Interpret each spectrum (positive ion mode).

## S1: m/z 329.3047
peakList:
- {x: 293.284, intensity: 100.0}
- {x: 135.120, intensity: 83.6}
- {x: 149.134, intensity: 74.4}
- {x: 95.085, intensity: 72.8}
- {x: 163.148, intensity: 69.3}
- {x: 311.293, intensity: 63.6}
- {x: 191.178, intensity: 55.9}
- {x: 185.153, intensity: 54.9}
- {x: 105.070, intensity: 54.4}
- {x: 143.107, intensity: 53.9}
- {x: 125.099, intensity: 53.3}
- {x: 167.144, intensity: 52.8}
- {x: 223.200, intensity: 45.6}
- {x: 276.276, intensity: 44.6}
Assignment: Ion formula C20H41O3+; adduct and structure open. It comes off at 440 s.

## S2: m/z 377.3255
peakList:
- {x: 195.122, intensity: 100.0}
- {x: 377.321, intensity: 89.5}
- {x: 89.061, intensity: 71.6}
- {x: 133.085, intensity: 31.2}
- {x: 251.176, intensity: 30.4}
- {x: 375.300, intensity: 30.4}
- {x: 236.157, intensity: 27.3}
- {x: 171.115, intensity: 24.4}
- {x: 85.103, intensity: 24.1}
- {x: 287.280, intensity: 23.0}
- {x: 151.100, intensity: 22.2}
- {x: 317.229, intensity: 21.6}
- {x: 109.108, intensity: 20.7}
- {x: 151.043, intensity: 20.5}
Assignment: Not annotated. It comes off at 440 s.

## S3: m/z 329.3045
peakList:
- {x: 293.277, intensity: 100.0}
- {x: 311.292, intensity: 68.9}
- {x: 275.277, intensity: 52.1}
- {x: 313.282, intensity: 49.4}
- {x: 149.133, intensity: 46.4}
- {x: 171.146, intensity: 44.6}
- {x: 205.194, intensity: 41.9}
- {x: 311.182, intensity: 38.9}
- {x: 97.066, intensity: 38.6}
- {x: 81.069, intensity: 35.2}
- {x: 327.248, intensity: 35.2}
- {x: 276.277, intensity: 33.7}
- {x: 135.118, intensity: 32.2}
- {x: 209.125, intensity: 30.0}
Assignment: Ion formula probably C20H41O3+. Some main peaks are unassigned, so the spectrum may be mixed. It comes off at 441 s.

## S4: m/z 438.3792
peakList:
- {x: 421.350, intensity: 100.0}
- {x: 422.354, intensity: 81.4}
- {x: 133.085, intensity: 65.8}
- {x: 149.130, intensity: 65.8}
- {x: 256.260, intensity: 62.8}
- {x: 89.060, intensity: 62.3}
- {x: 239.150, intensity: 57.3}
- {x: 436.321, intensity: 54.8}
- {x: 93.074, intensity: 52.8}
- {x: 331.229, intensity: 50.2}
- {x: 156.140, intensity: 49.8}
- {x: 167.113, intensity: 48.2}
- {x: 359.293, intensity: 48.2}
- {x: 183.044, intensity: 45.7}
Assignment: Ion formula C23H52NO6+; adduct and structure open. A better scan would help confirm this. It comes off at 442 s.

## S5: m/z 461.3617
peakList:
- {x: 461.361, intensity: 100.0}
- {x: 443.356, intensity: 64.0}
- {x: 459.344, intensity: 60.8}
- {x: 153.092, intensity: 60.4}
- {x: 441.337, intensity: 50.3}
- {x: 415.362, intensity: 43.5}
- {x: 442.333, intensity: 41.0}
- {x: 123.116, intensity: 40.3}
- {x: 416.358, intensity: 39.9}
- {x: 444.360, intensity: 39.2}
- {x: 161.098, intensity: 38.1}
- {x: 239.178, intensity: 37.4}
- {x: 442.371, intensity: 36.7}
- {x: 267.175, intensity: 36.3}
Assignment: Ion formula probably C29H49O4+. It comes off at 443 s.

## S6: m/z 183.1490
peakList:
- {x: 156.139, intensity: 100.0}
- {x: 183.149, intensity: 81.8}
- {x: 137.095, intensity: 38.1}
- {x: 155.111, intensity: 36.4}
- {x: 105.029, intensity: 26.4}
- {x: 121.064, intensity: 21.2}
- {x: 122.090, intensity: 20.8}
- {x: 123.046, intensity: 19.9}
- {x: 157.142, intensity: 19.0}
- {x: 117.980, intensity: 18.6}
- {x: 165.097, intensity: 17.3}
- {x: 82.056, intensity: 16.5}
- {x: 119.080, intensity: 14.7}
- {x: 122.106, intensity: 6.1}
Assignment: Ion formula C10H19N2O+; adduct and structure open. A better scan would help confirm this. It comes off at 443 s.

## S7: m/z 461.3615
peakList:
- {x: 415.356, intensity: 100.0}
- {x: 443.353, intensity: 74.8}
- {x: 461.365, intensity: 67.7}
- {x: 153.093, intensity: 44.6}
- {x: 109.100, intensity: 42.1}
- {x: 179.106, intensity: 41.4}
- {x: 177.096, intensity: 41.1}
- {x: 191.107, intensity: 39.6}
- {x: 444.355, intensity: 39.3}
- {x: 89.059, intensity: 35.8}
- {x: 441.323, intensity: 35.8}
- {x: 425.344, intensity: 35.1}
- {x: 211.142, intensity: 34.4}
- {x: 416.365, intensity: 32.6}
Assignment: Ion formula probably C29H49O4+. It comes off at 444 s.

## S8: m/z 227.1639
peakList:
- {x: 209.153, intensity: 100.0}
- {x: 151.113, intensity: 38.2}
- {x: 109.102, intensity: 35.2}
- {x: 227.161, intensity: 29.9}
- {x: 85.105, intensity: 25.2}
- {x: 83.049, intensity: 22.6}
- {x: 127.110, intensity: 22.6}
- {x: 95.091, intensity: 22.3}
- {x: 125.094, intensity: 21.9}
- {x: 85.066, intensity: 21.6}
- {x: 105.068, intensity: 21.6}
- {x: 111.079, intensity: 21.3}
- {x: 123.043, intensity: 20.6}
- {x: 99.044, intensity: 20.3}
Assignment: Ion formula C13H23O3+; adduct and structure open. It comes off at 444 s.

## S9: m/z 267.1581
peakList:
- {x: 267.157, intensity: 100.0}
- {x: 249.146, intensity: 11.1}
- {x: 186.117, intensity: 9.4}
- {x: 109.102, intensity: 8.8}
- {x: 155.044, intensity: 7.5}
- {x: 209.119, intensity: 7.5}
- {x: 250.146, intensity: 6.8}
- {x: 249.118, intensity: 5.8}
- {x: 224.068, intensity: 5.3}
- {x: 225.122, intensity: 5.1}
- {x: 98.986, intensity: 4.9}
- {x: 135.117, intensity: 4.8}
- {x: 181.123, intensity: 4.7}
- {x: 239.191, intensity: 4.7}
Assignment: Ion formula probably C15H23O4+. A better scan would help confirm this. It comes off at 445 s.

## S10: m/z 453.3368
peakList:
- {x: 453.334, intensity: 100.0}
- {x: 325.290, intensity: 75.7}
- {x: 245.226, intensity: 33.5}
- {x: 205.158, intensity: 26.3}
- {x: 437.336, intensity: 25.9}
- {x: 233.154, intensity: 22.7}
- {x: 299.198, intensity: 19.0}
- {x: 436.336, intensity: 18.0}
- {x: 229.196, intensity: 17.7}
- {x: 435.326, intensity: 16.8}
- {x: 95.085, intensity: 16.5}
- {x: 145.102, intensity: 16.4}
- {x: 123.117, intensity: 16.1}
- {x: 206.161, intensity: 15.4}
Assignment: Ion formula C30H45O3+; adduct and structure open. It comes off at 445 s.

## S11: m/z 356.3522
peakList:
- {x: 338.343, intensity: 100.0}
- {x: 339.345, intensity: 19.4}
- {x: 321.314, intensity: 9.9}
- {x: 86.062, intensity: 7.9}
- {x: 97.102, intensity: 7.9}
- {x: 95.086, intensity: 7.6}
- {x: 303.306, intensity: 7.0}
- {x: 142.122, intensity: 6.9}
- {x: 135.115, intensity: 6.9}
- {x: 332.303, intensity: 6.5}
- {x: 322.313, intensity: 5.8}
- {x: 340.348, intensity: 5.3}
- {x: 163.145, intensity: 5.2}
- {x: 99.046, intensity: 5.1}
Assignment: Likely formula C22H45NO2 ([M+H]+, ion C22H46NO2+). (p = 0.80). It comes off at 446 s.
Peaks:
- 95.086 C7H11+
- 97.102 C7H13+
- 142.122 C8H16NO+
- 303.306 C22H39+
- 321.314 C22H41O+
- 338.343 C22H44NO+

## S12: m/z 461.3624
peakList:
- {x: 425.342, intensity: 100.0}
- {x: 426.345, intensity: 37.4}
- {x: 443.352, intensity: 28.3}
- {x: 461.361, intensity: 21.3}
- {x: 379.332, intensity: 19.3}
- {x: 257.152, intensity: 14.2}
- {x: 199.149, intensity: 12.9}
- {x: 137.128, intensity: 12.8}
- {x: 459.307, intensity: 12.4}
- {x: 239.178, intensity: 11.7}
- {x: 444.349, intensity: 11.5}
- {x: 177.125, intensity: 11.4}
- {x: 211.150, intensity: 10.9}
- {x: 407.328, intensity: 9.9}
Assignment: Ion formula C29H49O4+; adduct and structure open. It comes off at 450 s.

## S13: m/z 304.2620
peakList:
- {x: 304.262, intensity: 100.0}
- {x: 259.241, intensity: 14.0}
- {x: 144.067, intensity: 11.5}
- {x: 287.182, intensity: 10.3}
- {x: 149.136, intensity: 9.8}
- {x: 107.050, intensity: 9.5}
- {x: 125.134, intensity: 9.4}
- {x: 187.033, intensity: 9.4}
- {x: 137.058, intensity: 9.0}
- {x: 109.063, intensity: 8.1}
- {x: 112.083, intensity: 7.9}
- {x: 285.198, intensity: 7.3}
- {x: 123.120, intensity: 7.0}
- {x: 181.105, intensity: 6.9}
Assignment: Precursor loses CH3NO to 259.241. It comes off at 453 s.

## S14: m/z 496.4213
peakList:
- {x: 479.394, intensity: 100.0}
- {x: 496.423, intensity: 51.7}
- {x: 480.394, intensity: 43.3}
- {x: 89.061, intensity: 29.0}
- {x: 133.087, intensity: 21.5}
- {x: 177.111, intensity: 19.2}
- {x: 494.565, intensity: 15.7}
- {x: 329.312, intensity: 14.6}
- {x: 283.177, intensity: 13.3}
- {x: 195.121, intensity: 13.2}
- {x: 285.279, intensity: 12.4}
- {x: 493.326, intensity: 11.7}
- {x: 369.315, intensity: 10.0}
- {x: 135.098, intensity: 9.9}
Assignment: Ion formula probably C26H58NO7+. (p = 0.57). It comes off at 458 s.
Peaks:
- 195.121 C8H19O5+
- 283.177 C12H27O7+
- 479.394 C26H55O7+
- 496.423 C26H58NO7+ precursor
Possible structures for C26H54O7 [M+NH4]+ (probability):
- 3,6,9,12,15,18-Hexaoxadotriacontan-1-ol, CCCCCCCCCCCCCCOCCOCCOCCOCCOCCOCCO 20%
- other 80%

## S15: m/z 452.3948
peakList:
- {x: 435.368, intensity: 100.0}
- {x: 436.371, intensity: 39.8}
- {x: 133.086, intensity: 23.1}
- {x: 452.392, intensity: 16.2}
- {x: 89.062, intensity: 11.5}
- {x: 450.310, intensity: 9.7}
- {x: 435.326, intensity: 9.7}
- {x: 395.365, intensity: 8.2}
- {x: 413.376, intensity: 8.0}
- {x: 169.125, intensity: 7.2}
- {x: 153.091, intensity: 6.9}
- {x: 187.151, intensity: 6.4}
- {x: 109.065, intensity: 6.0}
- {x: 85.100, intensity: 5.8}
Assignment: Likely formula C24H50O6 ([M+NH4]+, ion C24H54NO6+). Class: Organooxygen compounds. A better scan would help confirm this. (p = 0.92). It comes off at 458 s.
Peaks:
- 85.100 C6H13+
- 109.065 C7H9O+
- 153.091 C9H13O2+
- 435.368 C24H51O6+
- 452.392 C24H54NO6+ precursor
Possible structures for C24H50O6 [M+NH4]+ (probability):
- CCCCCCCCCCCCCCOCCOCCOCCOCCOCCO 47%
- other 53%

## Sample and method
Listed for the study as a whole: Homo sapiens, environmental samples
Instrument: maXis
Preparation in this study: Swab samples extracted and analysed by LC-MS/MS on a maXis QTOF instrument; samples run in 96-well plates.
Material: house floor surface
Data set: Amazon skin and environmental samples
Repository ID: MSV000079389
